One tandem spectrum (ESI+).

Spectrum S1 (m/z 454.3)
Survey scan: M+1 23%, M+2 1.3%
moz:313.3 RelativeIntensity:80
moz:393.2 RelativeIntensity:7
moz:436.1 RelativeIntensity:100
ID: Best ion formula, uncertain: C21H45NO7P+. A better scan would help confirm this. tR 2398 s. Collision energy 35.

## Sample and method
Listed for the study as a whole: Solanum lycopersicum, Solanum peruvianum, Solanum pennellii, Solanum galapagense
Instrument: LTQ-FT (Thermo Fisher Scientific)
Run details: cultivar: Micro-Tom; organism: Solanum lycopersicum; tissue: fruit
Title: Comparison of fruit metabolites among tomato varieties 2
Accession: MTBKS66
